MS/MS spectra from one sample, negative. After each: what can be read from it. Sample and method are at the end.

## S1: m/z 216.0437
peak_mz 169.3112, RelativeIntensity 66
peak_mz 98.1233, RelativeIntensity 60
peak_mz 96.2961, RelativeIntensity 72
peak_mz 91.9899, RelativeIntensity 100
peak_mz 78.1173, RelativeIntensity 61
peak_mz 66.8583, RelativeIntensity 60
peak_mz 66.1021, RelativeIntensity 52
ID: Ion formula C9H11ClNO3-; adduct and structure open. This ion alone may not settle the call. Much of the strong signal is not assigned to this ion. The spectrum may be mixed. Retention 9.9 min. CE 53.

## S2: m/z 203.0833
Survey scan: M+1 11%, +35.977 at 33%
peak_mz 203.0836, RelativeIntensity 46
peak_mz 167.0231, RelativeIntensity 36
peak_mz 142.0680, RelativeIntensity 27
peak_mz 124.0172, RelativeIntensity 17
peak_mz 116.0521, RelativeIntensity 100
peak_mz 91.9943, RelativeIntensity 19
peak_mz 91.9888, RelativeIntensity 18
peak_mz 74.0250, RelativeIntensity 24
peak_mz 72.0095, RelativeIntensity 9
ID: Best ion formula, uncertain: C11H11N2O2-. This scan alone may not settle the call. Much of the strong signal is not assigned to this ion. Retention 8.9 min. CE 53.

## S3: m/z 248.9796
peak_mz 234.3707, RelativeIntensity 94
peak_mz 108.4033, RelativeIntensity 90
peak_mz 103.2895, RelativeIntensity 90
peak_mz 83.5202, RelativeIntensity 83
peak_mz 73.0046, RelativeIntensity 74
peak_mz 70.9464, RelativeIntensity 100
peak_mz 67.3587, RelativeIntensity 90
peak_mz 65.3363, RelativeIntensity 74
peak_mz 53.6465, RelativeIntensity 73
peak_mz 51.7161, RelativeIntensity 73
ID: Likely inorganic or metal-containing ion. This scan alone may not settle the call. Retention 9.4 min. CE 53.

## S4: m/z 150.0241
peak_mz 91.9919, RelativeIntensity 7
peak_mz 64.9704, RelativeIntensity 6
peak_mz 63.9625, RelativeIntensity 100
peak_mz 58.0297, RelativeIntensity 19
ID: Likely inorganic or metal-containing ion. The spectrum may be mixed. Retention 9.7 min. CE 53.

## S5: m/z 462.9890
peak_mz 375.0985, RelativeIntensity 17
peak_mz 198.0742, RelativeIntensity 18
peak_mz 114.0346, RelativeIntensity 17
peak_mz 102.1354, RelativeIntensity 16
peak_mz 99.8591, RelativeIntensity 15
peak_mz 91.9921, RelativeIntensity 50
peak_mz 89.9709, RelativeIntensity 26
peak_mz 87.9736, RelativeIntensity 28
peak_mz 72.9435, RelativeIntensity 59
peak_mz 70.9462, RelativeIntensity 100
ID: Likely inorganic or metal-containing ion. Retention 9.5 min. CE 53.

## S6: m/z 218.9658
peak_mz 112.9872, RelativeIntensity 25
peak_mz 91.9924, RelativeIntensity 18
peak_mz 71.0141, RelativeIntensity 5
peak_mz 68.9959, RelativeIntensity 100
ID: Likely formula C3H2F6O2 ([M+Cl]-, ion C3H2ClF6O2-). The spectrum may be mixed. Retention 9.0 min. CE 53.
Possible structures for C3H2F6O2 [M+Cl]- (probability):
- 1,1,1,3,3,3-hexafluoropropane-2,2-diol, OC(O)(C(F)(F)F)C(F)(F)F (0.57)
- other (0.43)

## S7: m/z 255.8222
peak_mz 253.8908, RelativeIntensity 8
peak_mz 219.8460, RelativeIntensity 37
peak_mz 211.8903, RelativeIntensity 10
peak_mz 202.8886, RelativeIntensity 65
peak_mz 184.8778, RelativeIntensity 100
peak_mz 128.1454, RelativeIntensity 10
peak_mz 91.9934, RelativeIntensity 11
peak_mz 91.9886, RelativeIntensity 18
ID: Likely inorganic or metal-containing ion. The spectrum may be mixed. Retention 8.9 min. CE 53.

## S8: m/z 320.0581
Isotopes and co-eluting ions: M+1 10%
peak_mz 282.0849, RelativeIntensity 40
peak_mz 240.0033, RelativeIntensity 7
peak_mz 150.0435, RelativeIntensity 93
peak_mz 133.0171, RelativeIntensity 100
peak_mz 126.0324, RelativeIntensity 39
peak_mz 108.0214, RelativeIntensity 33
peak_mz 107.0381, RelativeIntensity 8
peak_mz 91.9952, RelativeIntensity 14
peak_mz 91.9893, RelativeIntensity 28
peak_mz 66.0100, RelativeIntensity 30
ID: [M+Cl]- of C10H13N5O5, probably Guanosine, Nc1nc2c(ncn2C2OC(CO)C(O)C2O)c(=O)[nH]1. What was isolated is the M+2 isotope of that ion. Retention 8.9 min. CE 53.

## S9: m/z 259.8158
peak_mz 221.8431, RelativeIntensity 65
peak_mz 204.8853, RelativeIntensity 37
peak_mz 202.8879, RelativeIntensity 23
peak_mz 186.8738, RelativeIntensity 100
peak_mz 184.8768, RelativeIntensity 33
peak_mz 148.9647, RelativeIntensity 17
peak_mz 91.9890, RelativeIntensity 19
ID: Likely inorganic or metal-containing ion. Retention 9.8 min. CE 53.

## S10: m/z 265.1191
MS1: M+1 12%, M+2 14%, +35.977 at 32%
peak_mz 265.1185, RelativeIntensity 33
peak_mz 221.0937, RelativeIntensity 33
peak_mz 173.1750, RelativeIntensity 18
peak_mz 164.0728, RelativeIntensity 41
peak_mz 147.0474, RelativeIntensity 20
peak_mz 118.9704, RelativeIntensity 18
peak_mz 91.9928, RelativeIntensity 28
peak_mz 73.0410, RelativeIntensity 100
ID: Likely H-Thr-Phe-OH, CC(O)C(N)C(=O)NC(Cc1ccccc1)C(=O)O or a close isomer (C13H18N2O4, [M-H]-). Likely class: Carboxylic acids and derivatives. This scan alone may not settle the call. Retention 9.0 min. CE 53.
Possible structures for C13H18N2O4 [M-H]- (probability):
- H-Thr-Phe-OH, CC(O)C(N)C(=O)NC(Cc1ccccc1)C(=O)O (0.82)
- other (0.18)

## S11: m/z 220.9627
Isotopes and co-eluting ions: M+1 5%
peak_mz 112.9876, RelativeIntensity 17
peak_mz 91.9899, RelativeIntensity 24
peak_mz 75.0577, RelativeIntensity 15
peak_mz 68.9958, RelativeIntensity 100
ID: [M+Cl]- of C3H2F6O2, probably 1,1,1,3,3,3-hexafluoropropane-2,2-diol, OC(O)(C(F)(F)F)C(F)(F)F. What was isolated is the M+2 isotope of that ion. Retention 10.4 min. CE 53.

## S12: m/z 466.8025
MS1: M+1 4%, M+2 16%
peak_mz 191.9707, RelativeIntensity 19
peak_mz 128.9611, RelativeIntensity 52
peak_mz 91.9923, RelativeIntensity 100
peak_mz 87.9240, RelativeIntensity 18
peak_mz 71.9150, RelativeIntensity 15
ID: Likely inorganic or metal-containing ion. Retention 10.6 min. CE 53.

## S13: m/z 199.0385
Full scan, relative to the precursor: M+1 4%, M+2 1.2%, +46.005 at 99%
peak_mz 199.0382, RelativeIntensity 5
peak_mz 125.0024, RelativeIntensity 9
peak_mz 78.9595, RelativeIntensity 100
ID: Likely inorganic or metal-containing ion. This scan alone may not settle the call. Retention 9.5 min. CE 53.

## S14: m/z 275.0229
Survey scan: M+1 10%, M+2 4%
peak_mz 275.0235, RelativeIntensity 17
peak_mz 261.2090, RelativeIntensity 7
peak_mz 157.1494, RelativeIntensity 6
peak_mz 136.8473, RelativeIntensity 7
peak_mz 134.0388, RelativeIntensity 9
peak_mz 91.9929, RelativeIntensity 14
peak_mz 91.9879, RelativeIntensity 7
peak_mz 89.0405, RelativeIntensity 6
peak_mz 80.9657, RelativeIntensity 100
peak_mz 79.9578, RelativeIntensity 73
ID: Fragment formulas: 89.0405 C7H5-, 80.9657 HO3S-. Best ion formula, uncertain: C10H11O7S-. Retention 8.7 min. CE 53.

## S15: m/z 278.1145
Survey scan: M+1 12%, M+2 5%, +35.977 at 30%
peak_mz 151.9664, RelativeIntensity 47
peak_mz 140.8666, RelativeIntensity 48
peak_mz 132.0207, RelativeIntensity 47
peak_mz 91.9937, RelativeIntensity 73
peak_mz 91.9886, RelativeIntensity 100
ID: Best ion formula, uncertain: C13H16N3O4-. This scan alone may not settle the call. Much of the strong signal is not assigned to this ion. Retention 9.8 min. CE 53.

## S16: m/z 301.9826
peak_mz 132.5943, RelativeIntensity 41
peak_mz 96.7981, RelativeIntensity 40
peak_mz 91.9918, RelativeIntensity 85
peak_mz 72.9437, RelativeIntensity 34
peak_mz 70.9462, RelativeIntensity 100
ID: Likely inorganic or metal-containing ion. This scan alone may not settle the call. Retention 9.5 min. CE 53.

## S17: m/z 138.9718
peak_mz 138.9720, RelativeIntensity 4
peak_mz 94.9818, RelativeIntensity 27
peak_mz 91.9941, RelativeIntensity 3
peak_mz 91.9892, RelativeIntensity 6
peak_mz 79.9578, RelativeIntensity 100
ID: Likely inorganic or metal-containing ion. Retention 10.3 min. CE 53.

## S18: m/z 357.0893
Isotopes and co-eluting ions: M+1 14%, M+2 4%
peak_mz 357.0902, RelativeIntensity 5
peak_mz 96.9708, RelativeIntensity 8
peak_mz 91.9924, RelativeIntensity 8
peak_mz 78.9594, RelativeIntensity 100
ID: [M-H]- of C11H23N2O7PS, probably Phosphopantetheine, CC(C)(COP(=O)(O)O)C(O)C(=O)NCCC(=O)NCCS. Likely class: Organic phosphoric acids and derivatives. Retention 8.8 min. CE 53.
Possible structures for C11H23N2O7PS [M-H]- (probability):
- Phosphopantetheine, CC(C)(COP(=O)(O)O)C(O)C(=O)NCCC(=O)NCCS (0.79)
- other (0.21)

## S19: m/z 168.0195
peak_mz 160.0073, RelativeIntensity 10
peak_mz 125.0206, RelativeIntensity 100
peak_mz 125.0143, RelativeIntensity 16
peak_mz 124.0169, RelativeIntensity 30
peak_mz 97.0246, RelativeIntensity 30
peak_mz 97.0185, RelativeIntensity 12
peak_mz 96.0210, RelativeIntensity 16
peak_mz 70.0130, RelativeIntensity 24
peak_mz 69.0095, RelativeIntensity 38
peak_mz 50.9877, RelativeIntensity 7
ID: Unassigned. The spectrum may be mixed. Retention 8.8 min. CE 53.

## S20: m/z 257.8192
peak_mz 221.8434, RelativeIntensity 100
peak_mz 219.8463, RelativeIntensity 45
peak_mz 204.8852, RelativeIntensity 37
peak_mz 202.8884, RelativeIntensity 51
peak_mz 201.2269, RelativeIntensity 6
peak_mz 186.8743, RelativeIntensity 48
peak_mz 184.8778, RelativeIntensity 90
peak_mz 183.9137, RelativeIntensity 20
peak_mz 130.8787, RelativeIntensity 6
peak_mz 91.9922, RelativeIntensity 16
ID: Likely inorganic or metal-containing ion. The spectrum may be mixed. Retention 8.9 min. CE 53.

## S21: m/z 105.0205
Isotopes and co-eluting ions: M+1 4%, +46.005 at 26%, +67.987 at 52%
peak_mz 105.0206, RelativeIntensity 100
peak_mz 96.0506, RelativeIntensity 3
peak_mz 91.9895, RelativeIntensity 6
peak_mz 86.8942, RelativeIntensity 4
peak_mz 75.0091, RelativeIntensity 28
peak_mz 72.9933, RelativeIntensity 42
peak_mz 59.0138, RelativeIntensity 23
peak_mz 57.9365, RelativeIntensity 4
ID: Precursor loses CH2O to 75.0091, CH4O to 72.9933. Small ions: 75.0091 C2H3O3-, 72.9933 C2HO3-, 59.0138 C2H3O2-. Retention 9.8 min. CE 53.

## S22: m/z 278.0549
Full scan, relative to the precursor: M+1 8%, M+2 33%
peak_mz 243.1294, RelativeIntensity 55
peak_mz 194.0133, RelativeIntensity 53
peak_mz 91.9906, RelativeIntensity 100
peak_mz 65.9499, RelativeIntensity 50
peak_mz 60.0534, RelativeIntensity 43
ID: Tentatively Cidofovir, Nc1ccn(CC(CO)OCP(=O)(O)O)c(=O)n1 (C8H14N3O6P, [M-H]-). Retention 9.4 min. CE 53.
Possible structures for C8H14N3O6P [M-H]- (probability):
- Cidofovir, Nc1ccn(CC(CO)OCP(=O)(O)O)c(=O)n1 (0.57)
- other (0.43)

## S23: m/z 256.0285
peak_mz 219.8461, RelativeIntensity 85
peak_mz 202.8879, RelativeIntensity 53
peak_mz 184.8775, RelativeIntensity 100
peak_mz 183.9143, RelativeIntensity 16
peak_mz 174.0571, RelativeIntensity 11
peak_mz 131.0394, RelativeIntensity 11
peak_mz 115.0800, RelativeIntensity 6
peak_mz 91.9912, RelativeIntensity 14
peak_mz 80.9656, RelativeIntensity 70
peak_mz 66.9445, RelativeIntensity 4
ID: Likely inorganic or metal-containing ion. The spectrum may be mixed. Retention 10.3 min. CE 53.

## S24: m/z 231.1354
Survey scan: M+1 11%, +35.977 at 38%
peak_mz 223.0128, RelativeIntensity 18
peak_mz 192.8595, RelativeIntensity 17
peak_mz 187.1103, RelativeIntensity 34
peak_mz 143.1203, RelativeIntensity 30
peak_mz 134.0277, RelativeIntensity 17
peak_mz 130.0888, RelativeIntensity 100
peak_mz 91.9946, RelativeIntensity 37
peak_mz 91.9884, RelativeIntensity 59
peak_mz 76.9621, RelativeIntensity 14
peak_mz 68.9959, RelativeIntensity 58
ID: Ion formula C10H19N2O4-; adduct and structure open. This scan alone may not settle the call. Much of the strong signal is not assigned to this ion. Retention 9.0 min. CE 53.

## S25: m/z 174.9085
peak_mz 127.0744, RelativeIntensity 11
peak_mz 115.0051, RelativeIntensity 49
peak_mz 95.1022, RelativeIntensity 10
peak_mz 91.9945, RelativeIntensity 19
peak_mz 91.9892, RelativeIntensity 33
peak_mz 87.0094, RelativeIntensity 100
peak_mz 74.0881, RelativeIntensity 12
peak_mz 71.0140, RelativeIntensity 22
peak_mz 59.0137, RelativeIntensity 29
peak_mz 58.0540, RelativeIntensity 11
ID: Unassigned. The spectrum may be mixed. Retention 10.5 min. CE 53.

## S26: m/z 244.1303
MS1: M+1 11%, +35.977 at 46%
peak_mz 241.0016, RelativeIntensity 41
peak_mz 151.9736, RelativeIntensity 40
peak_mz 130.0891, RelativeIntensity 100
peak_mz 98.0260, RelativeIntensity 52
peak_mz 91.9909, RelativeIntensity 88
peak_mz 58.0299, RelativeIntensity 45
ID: Likely formula C10H19N3O4 ([M-H]-, ion C10H18N3O4-). Retention 9.7 min. CE 53.

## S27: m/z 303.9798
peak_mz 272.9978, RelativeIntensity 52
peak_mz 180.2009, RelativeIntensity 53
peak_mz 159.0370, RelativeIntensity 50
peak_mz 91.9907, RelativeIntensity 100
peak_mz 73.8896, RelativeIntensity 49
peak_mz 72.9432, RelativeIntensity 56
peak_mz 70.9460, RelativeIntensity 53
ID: Likely inorganic or metal-containing ion. This scan alone may not settle the call. Retention 9.5 min. CE 53.

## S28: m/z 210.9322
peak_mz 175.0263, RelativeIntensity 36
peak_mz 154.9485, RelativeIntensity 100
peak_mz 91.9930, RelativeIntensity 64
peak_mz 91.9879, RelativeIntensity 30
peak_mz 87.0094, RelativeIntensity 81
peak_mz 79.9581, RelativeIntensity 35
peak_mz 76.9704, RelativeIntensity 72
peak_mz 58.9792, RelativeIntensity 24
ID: Likely inorganic or metal-containing ion. This scan alone may not settle the call. Retention 9.6 min. CE 53.

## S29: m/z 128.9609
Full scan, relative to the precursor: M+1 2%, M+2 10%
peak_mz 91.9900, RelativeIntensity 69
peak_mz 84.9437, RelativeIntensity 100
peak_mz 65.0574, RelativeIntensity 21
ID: Likely inorganic or metal-containing ion. This scan alone may not settle the call. Retention 10.5 min. CE 53.

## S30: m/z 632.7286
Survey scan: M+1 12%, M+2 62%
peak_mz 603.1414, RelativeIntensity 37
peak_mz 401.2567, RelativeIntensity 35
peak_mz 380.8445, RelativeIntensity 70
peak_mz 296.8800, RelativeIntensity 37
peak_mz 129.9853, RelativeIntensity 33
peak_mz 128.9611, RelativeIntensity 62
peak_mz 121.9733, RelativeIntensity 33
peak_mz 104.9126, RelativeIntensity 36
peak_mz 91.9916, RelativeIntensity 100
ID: Likely inorganic or metal-containing ion. Retention 10.6 min. CE 53.

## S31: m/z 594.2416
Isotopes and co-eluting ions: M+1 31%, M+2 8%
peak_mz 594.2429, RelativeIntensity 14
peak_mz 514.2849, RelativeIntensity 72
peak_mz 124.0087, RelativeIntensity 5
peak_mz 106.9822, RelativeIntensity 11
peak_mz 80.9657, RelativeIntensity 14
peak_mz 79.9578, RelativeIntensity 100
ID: Precursor loses SO3 to 514.2849. Fragments: 514.2849 C26H44NO7S-, 80.9657 HO3S-. Likely formula C26H45NO10S2 ([M-H]-, ion C26H44NO10S2-). Likely class: Steroids and steroid derivatives. Retention 9.1 min. CE 53.
Possible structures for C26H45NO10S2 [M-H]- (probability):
- CC(CCC(=O)NCCS(=O)(=O)O)C1CCC2C3C(OS(=O)(=O)O)CC4CC(O)CCC4(C)C3CC(O)C12C (0.13)
- CC(CCC(=O)NCCS(=O)(=O)O)C1CCC2C3C(OS(=O)(=O)O)C(O)C4CC(O)CCC4(C)C3CCC12C (0.11)
- 3-Sulfocholyltaurine, CC(CCC(=O)NCCS(=O)(=O)O)C1CCC2C3C(O)CC4CC(OS(=O)(=O)O)CCC4(C)C3CC(O)C12C (0.10)
- other (0.66)

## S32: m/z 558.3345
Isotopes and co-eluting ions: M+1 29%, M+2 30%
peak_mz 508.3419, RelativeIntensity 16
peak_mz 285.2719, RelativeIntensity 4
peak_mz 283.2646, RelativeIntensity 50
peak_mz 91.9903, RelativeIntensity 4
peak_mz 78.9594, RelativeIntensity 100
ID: Tentatively the lipid LPC 18:0 (C26H54NO7P, [M+Cl]-). Retention 9.0 min. CE 53.

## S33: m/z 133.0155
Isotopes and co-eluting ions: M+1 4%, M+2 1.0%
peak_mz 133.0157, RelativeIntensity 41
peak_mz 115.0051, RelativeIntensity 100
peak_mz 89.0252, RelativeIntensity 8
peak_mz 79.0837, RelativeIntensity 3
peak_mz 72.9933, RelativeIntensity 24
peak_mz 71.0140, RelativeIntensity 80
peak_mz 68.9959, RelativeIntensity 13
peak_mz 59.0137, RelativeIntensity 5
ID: Best ion formula, uncertain: C5HN4O-. This scan alone may not settle the call. Retention 10.5 min. CE 53.

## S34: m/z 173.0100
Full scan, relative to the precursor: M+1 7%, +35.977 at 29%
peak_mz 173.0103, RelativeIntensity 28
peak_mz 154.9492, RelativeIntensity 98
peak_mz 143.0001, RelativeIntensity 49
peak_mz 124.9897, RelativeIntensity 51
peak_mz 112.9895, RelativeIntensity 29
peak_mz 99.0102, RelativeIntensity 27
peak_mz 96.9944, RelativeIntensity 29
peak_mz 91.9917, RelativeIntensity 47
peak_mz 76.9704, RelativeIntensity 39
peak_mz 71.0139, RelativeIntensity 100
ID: Precursor loses CH2O to 143.0001, C2H4O2 to 112.9895, C2H2O3 to 99.0102. Best ion formula, uncertain: C6H5O6-. Retention 9.6 min. CE 53.

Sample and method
Organism: Mus musculus
Acquired on: Thermo Q Exactive Orbitrap
Preparation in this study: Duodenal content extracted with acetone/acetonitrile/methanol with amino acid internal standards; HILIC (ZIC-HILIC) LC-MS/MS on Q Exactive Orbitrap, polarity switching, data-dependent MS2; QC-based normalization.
Sample metadata: time: 4 h after injection; treatment: vehicle (saline); material: duodenum intestinal content; treatment group: Vehicle; sample source: Intestinal content
Dataset: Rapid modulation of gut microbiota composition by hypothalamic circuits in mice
